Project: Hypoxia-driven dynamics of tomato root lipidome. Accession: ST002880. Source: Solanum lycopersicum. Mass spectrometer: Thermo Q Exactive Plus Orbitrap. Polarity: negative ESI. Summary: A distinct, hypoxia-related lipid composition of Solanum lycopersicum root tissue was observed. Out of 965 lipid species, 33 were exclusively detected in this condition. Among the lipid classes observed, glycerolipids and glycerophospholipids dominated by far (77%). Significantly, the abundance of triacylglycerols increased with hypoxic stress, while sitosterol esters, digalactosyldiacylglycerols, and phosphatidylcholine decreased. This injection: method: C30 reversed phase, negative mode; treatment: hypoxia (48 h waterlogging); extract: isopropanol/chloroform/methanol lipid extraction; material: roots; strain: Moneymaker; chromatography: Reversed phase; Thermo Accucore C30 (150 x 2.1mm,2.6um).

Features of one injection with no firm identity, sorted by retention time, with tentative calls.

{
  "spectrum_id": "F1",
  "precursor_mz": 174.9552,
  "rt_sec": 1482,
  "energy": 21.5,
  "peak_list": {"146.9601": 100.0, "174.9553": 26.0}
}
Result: Reads as inorganic or metal-containing ion.

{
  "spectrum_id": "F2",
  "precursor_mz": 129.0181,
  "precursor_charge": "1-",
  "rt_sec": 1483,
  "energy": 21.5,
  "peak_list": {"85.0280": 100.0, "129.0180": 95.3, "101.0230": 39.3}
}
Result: Ion formula probably C5H5O4-. The spectrum may be mixed.

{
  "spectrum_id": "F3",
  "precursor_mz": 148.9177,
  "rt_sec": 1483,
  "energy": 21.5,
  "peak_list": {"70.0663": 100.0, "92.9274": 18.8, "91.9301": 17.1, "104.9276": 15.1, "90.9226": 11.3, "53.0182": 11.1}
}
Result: Reads as inorganic or metal-containing ion. The spectrum may be mixed.

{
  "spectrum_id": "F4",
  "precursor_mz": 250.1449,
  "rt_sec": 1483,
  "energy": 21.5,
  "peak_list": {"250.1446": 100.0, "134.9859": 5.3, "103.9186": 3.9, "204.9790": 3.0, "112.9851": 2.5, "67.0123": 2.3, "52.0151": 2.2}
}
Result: Reads as inorganic or metal-containing ion.

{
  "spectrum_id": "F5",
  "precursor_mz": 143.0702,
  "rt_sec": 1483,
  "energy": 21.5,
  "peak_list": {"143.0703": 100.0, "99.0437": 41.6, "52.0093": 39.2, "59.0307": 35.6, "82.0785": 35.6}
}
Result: Reads as inorganic or metal-containing ion. This scan alone may not settle the call. The spectrum may be mixed.

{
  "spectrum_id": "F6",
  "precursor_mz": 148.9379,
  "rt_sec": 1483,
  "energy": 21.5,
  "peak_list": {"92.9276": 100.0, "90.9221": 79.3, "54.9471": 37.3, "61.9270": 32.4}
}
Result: Reads as inorganic or metal-containing ion. The spectrum may be mixed.

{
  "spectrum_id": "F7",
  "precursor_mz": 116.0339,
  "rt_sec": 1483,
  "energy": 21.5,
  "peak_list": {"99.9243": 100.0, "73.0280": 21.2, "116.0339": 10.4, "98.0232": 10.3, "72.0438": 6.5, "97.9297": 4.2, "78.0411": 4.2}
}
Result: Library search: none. No formula scored well. The spectrum may be mixed.

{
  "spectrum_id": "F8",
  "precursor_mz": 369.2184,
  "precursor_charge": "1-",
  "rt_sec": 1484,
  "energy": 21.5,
  "peak_list": {"295.1819": [100.0, "C19H23N2O-"], "233.1659": [79.5, "C14H21N2O-"], "201.1602": [21.1, "C10H21N2O2-"], "246.0040": 19.1, "127.1205": 19.0, "118.8906": 18.4, "145.1916": 17.4}
}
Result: Ion formula probably C22H29N2O3-.

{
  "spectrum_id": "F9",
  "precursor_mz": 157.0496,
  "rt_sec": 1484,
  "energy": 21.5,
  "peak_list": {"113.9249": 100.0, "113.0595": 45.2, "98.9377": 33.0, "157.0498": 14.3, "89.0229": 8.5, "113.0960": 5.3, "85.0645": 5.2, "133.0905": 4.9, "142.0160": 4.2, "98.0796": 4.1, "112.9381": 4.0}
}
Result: Reads as inorganic or metal-containing ion. This scan alone may not settle the call. The spectrum may be mixed.

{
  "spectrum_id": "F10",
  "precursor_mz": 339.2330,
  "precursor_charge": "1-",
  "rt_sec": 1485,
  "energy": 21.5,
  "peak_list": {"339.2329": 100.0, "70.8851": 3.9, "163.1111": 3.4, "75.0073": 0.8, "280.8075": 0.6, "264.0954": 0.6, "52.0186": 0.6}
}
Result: The ion is C23H31O2-. This scan alone may not settle the call.

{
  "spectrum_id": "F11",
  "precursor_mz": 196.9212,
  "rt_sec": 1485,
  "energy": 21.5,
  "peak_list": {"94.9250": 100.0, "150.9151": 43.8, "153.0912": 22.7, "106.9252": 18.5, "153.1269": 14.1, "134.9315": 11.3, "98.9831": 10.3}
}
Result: Reads as inorganic or metal-containing ion. This scan alone may not settle the call.

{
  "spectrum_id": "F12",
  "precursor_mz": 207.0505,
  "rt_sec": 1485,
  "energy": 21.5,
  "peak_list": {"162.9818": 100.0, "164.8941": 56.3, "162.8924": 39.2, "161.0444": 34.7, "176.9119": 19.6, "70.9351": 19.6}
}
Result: Reads as inorganic or metal-containing ion. The spectrum may be mixed.

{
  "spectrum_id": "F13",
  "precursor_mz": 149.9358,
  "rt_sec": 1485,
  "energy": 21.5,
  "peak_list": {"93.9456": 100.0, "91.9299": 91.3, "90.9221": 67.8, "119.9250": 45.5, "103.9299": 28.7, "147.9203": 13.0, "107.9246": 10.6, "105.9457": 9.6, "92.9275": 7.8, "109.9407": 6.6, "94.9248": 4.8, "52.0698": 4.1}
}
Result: Reads as inorganic or metal-containing ion.

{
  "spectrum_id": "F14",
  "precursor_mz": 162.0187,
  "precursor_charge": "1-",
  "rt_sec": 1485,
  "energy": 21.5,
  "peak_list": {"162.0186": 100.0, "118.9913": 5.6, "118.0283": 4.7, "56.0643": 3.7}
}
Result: Reads as inorganic or metal-containing ion. This scan alone may not settle the call.

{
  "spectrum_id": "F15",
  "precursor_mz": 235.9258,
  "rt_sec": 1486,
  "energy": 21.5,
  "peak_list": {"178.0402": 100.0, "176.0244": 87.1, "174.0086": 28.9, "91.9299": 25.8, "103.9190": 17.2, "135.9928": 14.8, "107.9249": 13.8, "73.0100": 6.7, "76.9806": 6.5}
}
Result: Reads as inorganic or metal-containing ion. This scan alone may not settle the call. The spectrum may be mixed.

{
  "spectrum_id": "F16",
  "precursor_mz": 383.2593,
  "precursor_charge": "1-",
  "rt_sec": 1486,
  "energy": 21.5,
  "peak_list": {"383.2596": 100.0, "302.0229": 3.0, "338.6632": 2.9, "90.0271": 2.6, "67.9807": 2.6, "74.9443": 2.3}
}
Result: Ion formula probably C25H35O3-.

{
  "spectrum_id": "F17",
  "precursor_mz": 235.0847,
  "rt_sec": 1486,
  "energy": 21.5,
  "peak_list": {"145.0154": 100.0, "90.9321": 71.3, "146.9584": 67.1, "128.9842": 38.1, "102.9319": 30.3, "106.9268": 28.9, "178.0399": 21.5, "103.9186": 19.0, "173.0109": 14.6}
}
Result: Reads as inorganic or metal-containing ion. This scan alone may not settle the call.

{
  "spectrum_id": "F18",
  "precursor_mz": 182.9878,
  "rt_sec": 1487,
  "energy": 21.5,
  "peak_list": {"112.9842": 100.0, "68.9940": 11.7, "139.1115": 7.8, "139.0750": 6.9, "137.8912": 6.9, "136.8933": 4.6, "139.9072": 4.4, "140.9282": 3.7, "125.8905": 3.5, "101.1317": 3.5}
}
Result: Reads as inorganic or metal-containing ion.

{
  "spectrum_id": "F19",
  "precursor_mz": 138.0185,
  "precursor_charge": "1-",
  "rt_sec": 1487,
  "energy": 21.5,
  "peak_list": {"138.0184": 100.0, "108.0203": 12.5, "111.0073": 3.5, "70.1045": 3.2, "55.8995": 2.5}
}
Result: Reads as inorganic or metal-containing ion. This scan alone may not settle the call.

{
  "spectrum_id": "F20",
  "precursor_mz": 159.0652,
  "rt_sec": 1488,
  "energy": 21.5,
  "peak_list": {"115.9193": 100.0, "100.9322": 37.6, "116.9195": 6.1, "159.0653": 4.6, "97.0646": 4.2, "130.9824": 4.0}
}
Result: Reads as inorganic or metal-containing ion. The spectrum may be mixed.

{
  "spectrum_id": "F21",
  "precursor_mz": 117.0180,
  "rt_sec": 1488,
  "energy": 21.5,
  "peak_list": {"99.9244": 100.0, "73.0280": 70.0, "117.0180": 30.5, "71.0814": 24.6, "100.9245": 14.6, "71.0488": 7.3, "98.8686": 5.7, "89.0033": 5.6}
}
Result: Reads as inorganic or metal-containing ion. This scan alone may not settle the call. The spectrum may be mixed.

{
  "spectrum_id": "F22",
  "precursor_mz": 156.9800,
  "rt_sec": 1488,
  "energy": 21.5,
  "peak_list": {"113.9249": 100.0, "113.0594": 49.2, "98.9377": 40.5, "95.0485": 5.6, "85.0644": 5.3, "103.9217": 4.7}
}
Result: Reads as inorganic or metal-containing ion. The spectrum may be mixed.

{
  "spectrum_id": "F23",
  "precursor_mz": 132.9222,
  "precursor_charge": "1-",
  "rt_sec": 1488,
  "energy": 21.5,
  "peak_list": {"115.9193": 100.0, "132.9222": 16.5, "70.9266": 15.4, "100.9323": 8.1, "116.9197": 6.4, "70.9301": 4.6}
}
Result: Reads as inorganic or metal-containing ion. This scan alone may not settle the call.

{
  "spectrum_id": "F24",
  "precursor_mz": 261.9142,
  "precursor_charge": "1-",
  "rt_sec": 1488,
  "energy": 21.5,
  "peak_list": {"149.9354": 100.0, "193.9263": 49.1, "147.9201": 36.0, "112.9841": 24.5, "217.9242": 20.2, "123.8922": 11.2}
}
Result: Reads as inorganic or metal-containing ion.

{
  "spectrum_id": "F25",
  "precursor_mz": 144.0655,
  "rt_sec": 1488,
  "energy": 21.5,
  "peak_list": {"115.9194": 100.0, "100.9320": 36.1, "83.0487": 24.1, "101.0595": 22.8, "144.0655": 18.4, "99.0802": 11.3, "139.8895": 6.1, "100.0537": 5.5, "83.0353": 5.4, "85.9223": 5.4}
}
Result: Reads as inorganic or metal-containing ion.
